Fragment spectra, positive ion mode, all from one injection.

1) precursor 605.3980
151.0768 = 4.0 "C9H11O2+"; 157.1057 = 4.2; 179.0674 = 14.5 "C8H12NaO3+"; 197.0811 = 7.8 "C10H13O4+"; 205.0847 = 5.8; 207.0654 = 11.6 "C11H11O4+"; 223.0898 = 3.9; 225.0763 = 22.2 "C11H13O5+"; 233.1261 = 4.7; 308.2605 = 4.2; 321.1342 = 6.6; 325.1629 = 4.2; 381.1489 = 6.6 "C17H26NaO8+"; 493.2773 = 31.3 "C25H42NaO8+"; 494.2797 = 4.6; 603.4090 = 6.8; 603.4535 = 17.2; 605.4042 = 100.0 "C33H58NaO8+ (precursor)"
Call: Tentative composition C33H58NaO8+. A better scan would help confirm this. Elutes at 12.0 min.

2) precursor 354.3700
102.0913 = 4.4 "C5H12NO+"; 158.1534 = 4.5 "C9H20NO+"; 175.0507 = 8.0; 224.0326 = 5.4; 253.0246 = 5.4; 284.2953 = 36.9 "C18H38NO+ loss of C5H10"; 285.2972 = 9.8; 335.3321 = 4.0; 352.3535 = 8.3; 354.3728 = 100.0 "C23H48NO+ (precursor)"
Call: [M+H]+ of C23H47NO; probably amylamine-C18:0, CCCCCCCCCCCCCCCCCC(=O)NCCCCC or a near isomer. Elutes at 12.0 min.
Possible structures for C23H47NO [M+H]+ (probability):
amylamine-C18:0, CCCCCCCCCCCCCCCCCC(=O)NCCCCC 23%
N-octadecylpentanamide, CCCCCCCCCCCCCCCCCCNC(=O)CCCC 4%
N-(3-methylbutyl)octadecanamide, CCCCCCCCCCCCCCCCCC(=O)NCCC(C)C 4%
none of these 69%

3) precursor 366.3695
127.0368 = 6.3; 141.0742 = 7.5; 195.1166 = 5.6; 199.9676 = 5.2; 284.2951 = 79.3 "C18H38NO+ loss of C6H10"; 285.2946 = 18.2; 306.1419 = 7.5; 366.3737 = 100.0 "C24H48NO+ (precursor)"
Call: Tentatively N-cyclohexyloctadecanamide, CCCCCCCCCCCCCCCCCC(=O)NC1CCCCC1 or a related isomer (C24H47NO, [M+H]+). Elutes at 12.1 min.
Possible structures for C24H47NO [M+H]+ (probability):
N-cyclohexyloctadecanamide, CCCCCCCCCCCCCCCCCC(=O)NC1CCCCC1 55%
none of these 45%

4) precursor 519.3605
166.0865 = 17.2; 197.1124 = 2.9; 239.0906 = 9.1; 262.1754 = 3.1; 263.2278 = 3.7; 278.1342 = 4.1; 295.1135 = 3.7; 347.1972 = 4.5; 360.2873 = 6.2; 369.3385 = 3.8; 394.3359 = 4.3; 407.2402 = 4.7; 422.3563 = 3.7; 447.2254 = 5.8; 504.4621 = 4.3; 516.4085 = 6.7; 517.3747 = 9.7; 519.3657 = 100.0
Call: Tentative composition C29H52NaO6+. A better scan would help confirm this. Elutes at 12.2 min.

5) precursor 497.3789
109.0641 = 37.1 "C7H9O+"; 125.0580 = 5.9 "C7H9O2+"; 153.0541 = 21.8 "C8H9O3+"; 181.0504 = 100.0 "C9H9O4+"; 182.0523 = 9.7; 183.0490 = 4.5; 199.0600 = 72.9 "C9H11O5+"; 200.0622 = 10.4; 255.1232 = 84.4 "C13H19O5+"; 256.1226 = 7.5; 257.1269 = 5.9; 311.1866 = 4.5 "C17H27O5+"; 336.2835 = 4.6; 435.4308 = 4.2; 495.3440 = 13.5
Call: Tentative composition C29H53O6+. A better scan would help confirm this. Elutes at 12.2 min.

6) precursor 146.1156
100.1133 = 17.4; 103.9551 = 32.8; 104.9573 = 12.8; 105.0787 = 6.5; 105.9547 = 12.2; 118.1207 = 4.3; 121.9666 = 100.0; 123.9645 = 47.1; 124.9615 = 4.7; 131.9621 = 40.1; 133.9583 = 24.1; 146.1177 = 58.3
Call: Tentative composition C7H16NO2+. Some main peaks are unassigned, so the spectrum may be mixed. Elutes at 12.2 min.

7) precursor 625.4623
163.0767 = 14.9 "C10H11O2+"; 179.0712 = 11.0 "C10H11O3+"; 181.0480 = 45.7 "C9H9O4+"; 191.0664 = 11.5; 207.0655 = 17.2 "C11H11O4+"; 209.0801 = 8.0 "C11H13O4+"; 235.0591 = 15.8 "C12H11O5+"; 236.0665 = 10.2; 253.0691 = 100.0 "C12H13O6+"; 254.0728 = 12.4; 271.0816 = 29.6 "C12H15O7+"; 272.0881 = 10.2; 311.2892 = 10.0; 344.2903 = 8.4; 383.2051 = 13.6 "C20H31O7+"; 622.3450 = 16.3; 623.3470 = 7.9; 623.4772 = 8.3
Call: Tentative composition C36H65O8+. Elutes at 12.3 min.

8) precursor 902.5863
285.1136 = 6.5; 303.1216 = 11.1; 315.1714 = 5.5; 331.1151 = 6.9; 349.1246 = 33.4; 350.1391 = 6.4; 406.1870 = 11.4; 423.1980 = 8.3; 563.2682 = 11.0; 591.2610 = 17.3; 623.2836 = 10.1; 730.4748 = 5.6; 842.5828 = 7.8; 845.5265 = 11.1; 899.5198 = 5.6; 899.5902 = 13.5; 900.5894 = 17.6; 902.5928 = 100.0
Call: Tentative composition C56H77N4O6+. What was isolated is the M+1 isotope of that ion. Elutes at 12.5 min.

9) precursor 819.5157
231.0981 = 7.3 "C12H16NaO3+"; 259.0976 = 16.0 "C15H15O4+"; 262.1122 = 6.0; 277.1042 = 11.7; 283.1143 = 9.2; 287.0922 = 14.5; 305.1002 = 25.2; 306.1044 = 9.5; 323.1131 = 41.6; 362.1564 = 8.2; 644.4139 = 5.4; 647.3777 = 6.3 "C34H56NaO10+"; 700.4797 = 6.2; 759.5007 = 24.8 "C42H72NaO10+ loss of C2H4O2"; 760.5060 = 7.7; 816.5570 = 29.9; 817.5638 = 23.2; 819.5222 = 100.0 "C44H76NaO12+ (precursor)"
Call: Likely formula C44H76O12 ([M+Na]+, ion C44H76NaO12+). Elutes at 12.6 min.

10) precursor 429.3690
135.0819 = 5.2 "C9H11O+"; 149.0964 = 5.6 "C10H13O+"; 163.1105 = 9.9 "C11H15O+"; 165.0904 = 44.7 "C10H13O2+"; 166.0260 = 6.3; 166.0904 = 5.7; 177.0908 = 21.5 "C11H13O2+"; 190.0935 = 10.7; 191.1038 = 8.0; 203.1301 = 7.3; 204.1122 = 5.6; 205.1185 = 8.6; 218.9356 = 6.6; 279.2881 = 5.9; 317.2453 = 6.1 "C21H33O2+"; 395.3575 = 8.5; 427.3035 = 9.3; 429.3714 = 100.0 "C29H49O2+ (precursor)"
Call: Tentative composition C29H49O2+. Elutes at 12.6 min.

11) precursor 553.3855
122.0983 = 0.9; 175.1391 = 0.9; 263.1957 = 0.9 "C15H28NaO2+"; 264.2059 = 0.7; 312.1757 = 2.0; 312.2871 = 1.1; 313.1805 = 15.2; 314.1823 = 3.6; 315.1804 = 1.1; 412.3109 = 0.7; 464.3515 = 0.6; 550.6301 = 4.7; 551.3644 = 1.5; 551.4953 = 0.9; 551.6321 = 3.6; 553.3906 = 100.0 "C30H58NaO5S+ (precursor)"
Call: Tentatively CCCCCCCCCCCCOC(=O)CCSCCC(=O)OCCCCCCC(O)CCCCC or a related isomer (C30H58O5S, [M+Na]+). Class: Carboxylic acids and derivatives. This ion alone may not settle the call. Elutes at 12.7 min.

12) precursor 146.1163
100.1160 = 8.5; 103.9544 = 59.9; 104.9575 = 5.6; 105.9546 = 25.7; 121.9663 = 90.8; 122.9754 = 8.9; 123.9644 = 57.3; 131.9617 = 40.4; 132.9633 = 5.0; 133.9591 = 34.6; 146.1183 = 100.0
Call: Reads as inorganic or metal-containing ion. Elutes at 12.8 min.

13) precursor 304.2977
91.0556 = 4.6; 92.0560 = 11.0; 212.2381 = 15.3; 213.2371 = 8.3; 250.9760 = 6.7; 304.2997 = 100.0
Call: Ion formula C21H38N+; adduct and structure open. Elutes at 12.8 min.

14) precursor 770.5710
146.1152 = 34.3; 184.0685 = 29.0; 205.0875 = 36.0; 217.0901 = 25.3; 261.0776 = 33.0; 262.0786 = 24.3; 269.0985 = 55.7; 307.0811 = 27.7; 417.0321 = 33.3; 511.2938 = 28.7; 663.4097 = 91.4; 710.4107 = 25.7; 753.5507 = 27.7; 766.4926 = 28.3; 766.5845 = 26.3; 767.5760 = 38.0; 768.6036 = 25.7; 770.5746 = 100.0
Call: Tentative composition C43H81NO8P+. Elutes at 12.9 min.

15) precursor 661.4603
151.0750 = 2.3 "C9H11O2+"; 179.0701 = 3.5; 197.0811 = 2.7 "C10H13O4+"; 207.0645 = 2.3; 225.0759 = 9.8; 226.0791 = 2.6; 377.1937 = 2.7 "C19H30NaO6+"; 378.1979 = 1.9; 419.2048 = 1.7 "C21H32NaO7+"; 437.2137 = 6.5 "C21H34NaO8+"; 438.2167 = 1.5; 489.3177 = 2.6 "C27H46NaO6+"; 549.3397 = 17.7 "C29H50NaO8+"; 550.3431 = 5.0; 601.4424 = 1.9 "C35H62NaO6+ loss of C2H4O2"; 602.4509 = 1.7; 658.5057 = 3.5; 661.4658 = 100.0 "C37H66NaO8+ (precursor)"
Call: Tentative composition C37H66NaO8+. Elutes at 13.0 min.

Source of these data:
Sample origin: Cyanobacteria
Mass spectrometer: maXis
Study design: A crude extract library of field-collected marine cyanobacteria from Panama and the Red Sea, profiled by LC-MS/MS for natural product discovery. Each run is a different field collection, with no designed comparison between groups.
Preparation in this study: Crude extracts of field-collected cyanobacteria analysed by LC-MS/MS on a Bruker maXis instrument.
This injection: material: field-collected marine cyanobacteria crude extract; method: maXis LC-MS/MS
Title: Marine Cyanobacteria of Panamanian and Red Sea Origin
